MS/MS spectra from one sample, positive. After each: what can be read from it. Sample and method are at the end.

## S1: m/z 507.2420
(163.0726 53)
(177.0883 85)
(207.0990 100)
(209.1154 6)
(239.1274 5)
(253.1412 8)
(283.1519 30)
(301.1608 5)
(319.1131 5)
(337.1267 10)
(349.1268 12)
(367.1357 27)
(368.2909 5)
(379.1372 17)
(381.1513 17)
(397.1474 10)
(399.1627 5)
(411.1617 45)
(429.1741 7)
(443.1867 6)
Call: No annotation. RT 4.6 min.

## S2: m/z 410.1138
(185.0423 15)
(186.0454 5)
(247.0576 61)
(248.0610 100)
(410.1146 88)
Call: Ion formula C17H22NaO10+; adduct and structure open. The selected precursor is its M+1 isotope peak. RT 4.0 min.

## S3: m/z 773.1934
(287.0548 43) "C15H11O6+"
(303.0499 100) "C15H11O7+"
(611.1403 12) "C30H27O14+"
Call: Ion C36H37O19+, likely [M]+ of C36H37O19; structure open. Confidence 0.72. RT 3.9 min.
Ranked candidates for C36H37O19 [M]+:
0.10 O=C(C=Cc1ccc(O)cc1)OCC1OC(Oc2cc3c(OC4OC(CO)C(O)C(O)C4O)cc(O)cc3[o+]c2-c2cc(O)c(O)c(O)c2)C(O)C(O)C1O
0.90 none of these

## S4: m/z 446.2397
(179.8733 4)
(203.1060 7)
(221.1177 32) "C13H17O3+"
(221.1541 6) "C14H21O2+"
(239.1044 10)
(239.1275 100) "C13H19O4+"
(239.1644 10) "C14H23O3+"
(302.6954 4)
(317.9978 5)
(326.1871 5)
(370.0372 5)
(405.1523 46)
(446.2410 26) "precursor"
Call: Ion C21H36NO9+, likely [M+NH4]+ of C21H32O9; structure open. This scan alone may not settle the call. Confidence 0.91. RT 4.4 min.

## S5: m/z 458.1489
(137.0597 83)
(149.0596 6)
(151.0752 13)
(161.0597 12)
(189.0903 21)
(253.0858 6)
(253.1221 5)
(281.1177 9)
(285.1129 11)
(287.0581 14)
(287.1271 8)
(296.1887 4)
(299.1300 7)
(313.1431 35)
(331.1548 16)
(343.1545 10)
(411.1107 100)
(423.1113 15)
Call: Precursor loses H2O + NH3 to 423.1113. Tentative formulas, best first: C23H25ClN3O5+, score 0.30. RT 5.2 min.

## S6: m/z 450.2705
(165.1274 4) "C11H17O+"
(167.1064 7) "C10H15O2+"
(183.1381 6) "C11H19O2+"
(207.1016 4) "C12H15O3+"
(225.1483 100) "C13H21O3+"
(235.0956 5)
(253.1064 13)
(409.1833 36)
Call: Ion C21H40NO9+, likely [M+NH4]+ of C21H36O9; structure open. This scan alone may not settle the call. Confidence 0.92. RT 4.3 min.
Ranked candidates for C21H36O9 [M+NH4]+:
0.28 Glucosyl (2E,6E,10x)-10,11-dihydroxy-2,6-farnesadienoate, CC(=CC(=O)OC1OC(CO)C(O)C(O)C1O)CCC=C(C)CCC(O)C(C)(C)O
0.72 none of these

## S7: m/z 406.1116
(191.1064 6) "C12H15O2+"
(198.0528 5) "C10H9NNaO2+"
(209.1167 7) "C12H17O3+"
(227.1276 11) "C12H19O4+"
(244.0577 80) "C11H11NNaO4+"
(406.1102 100) "precursor"
Call: Ion C17H21NNaO9+, likely [M+Na]+ of C17H21NO9; structure open. This scan alone may not settle the call. Confidence 0.76. RT 3.5 min.
Ranked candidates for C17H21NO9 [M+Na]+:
0.11 O=C(C=Cc1ccc(O)cc1)NCCOC1OC(C(=O)O)C(O)C(O)C1O (in silico)
0.07 CC(C(=O)c1ccc(C(=O)O)cc1)N(C)C1OC(C(=O)O)C(O)C(O)C1O
0.82 none of these

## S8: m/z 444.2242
(85.0289 23) "C4H5O2+"
(153.0910 14) "C9H13O2+"
(177.0909 6) "C11H13O2+"
(209.1173 9) "C12H17O3+"
(219.1013 16) "C13H15O3+"
(237.1120 100) "C13H17O4+"
Call: Ion C21H34NO9+, likely [M+NH4]+ of C21H30O9; structure open. This scan alone may not settle the call. Confidence 0.91. RT 4.5 min.

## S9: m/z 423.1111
(137.0597 37) "C8H9O2+"
(161.0596 96) "C10H9O2+"
(175.0756 17) "C11H11O2+"
(201.0907 6) "C13H13O2+"
(261.0920 5) "C18H13O2+"
(265.0865 6) "C17H13O3+"
(284.1047 9)
(293.1176 26) "C19H17O3+"
(297.1120 24) "C18H17O4+"
(299.0586 11) "C13H15O6S+"
(311.1272 28) "C19H19O4+"
(325.1432 42) "C20H21O4+ (H2O4S lost)"
(343.1537 100) "C20H23O5+ (SO3 lost)"
(391.0840 36) "C19H19O7S+ (CH4O lost)"
(423.1104 61) "precursor"
Call: Ion C20H23O8S+, likely [M+H]+ of C20H22O8S; structure open. Confidence 0.86. RT 5.2 min.

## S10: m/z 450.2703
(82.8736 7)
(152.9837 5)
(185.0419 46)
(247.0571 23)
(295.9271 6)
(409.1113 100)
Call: Ion formula C21H40NO9+; adduct and structure open. This scan alone may not settle the call. Much of the strong signal is not assigned to this ion. RT 3.6 min.

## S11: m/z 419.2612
(163.0726 38)
(177.0883 86) "C7H9N6+"
(207.0989 100)
(239.1248 22) "C8H19N2O6+"
(253.1405 21) "C9H21N2O6+"
(269.1353 17)
(281.1732 7)
(283.1509 13)
(315.1774 7) "C12H23N6O4+"
(325.1977 13) "C14H25N6O3+ (C3H10O3 lost)"
Call: [M+H]+ of C17H34N6O6; a weak lead is COCCN(COC)c1nc(N(CCOC)COC)nc(N(COC)COC)n1 or something close to it. Confidence 0.50. RT 7.3 min.
Ranked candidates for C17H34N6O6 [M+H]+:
0.41 COCCN(COC)c1nc(N(CCOC)COC)nc(N(COC)COC)n1
0.59 none of these

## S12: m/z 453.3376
(95.0859 11) "C7H11+"
(107.0857 10) "C8H11+"
(119.0858 12) "C9H11+"
(121.1015 13) "C9H13+"
(133.1008 10) "C10H13+"
(159.1171 11) "C12H15+"
(163.1484 11) "C12H19+"
(173.1323 9) "C13H17+"
(187.1483 21) "C14H19+"
(189.1634 25) "C14H21+"
(191.1433 11) "C13H19O+"
(191.1798 12) "C14H23+"
(199.1484 9) "C15H19+"
(201.1637 22) "C15H21+"
(205.1588 26) "C14H21O+"
(213.1634 12) "C16H21+"
(219.0173 23)
(219.1744 17) "C15H23O+"
(235.1682 10)
(237.0283 20)
(285.0666 9)
(291.1576 22)
(303.0739 35)
(407.1015 100)
(407.3315 33) "C29H43O+ (CH2O2 lost)"
(425.1108 18)
(435.3228 10)
(453.3373 20) "precursor"
Call: Tentative composition C30H45O3+. Confidence 0.87. RT 5.3 min.
Ranked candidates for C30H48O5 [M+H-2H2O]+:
0.30 euscaphic acid, CC1CCC2(C(=O)O)CCC3(C)C(=CCC4C5(C)CC(O)C(O)C(C)(C)C5CCC43C)C2C1(C)O
0.70 none of these

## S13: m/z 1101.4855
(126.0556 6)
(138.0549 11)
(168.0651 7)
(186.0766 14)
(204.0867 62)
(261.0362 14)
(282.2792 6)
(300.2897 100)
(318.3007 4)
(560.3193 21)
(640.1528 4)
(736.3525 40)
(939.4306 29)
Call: Precursor loses C6H10O5 to 939.4306. By mass alone: 126.0556 C6H8NO2+. RT 6.8 min.

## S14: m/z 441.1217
(69.0706 33) "C5H9+"
(70.0739 11)
(73.0291 21) "C3H5O2+"
(85.0289 24) "C4H5O2+"
(97.0288 22) "C5H5O2+"
(111.1171 29) "C8H15+"
(112.1205 22)
(115.0392 34) "C5H7O3+"
(116.0425 12)
(127.0390 12) "C6H7O3+"
(133.0496 22) "C5H9O4+"
(137.0598 100) "C8H9O2+"
(145.0495 24) "C6H9O4+"
(146.0529 12)
(151.0756 21) "C9H11O2+"
(161.0597 16) "C10H9O2+"
(163.0601 16) "C6H11O5+"
(164.0634 9)
(177.0910 8) "C11H13O2+"
(189.0910 24) "C12H13O2+"
(281.1173 12) "C18H17O3+"
(285.1125 17) "C17H17O4+"
(287.0583 11) "C12H15O6S+"
(299.1276 14) "C18H19O4+"
(313.1433 30) "C19H21O4+"
(331.1537 8) "C19H23O5+"
(343.1540 13) "C20H23O5+ (H2O4S lost)"
(411.1110 44) "C19H23O8S+ (CH2O lost)"
Call: Tentative composition C20H25O9S+. This ion alone may not settle the call. Confidence 0.84. RT 5.2 min.

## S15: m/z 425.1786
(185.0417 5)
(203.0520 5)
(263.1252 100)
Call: Precursor loses C6H10O5 to 263.1252. RT 4.3 min.

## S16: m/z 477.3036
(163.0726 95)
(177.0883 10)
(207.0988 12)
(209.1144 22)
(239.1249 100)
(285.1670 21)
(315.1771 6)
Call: Unassigned. RT 7.3 min.

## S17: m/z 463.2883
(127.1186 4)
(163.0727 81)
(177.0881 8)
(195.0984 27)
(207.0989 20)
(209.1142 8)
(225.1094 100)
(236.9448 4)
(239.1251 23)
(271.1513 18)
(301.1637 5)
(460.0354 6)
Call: Unassigned. RT 6.6 min.

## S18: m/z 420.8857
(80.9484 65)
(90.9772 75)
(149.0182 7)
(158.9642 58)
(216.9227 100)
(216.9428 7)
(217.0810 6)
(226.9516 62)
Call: Likely inorganic or metal-containing ion. Confidence 0.80. RT 1.8 min.

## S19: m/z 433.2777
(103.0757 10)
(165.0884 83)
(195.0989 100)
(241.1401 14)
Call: By mass alone: 103.0757 C5H11O2+. RT 6.5 min.

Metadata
Sample origin: Miconia hispidula
Instrument: Orbitrap Fusion
Setting: botanical garden, adult live plants
Material: leaf
Study: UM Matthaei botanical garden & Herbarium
Tags: Plant peptides
MassIVE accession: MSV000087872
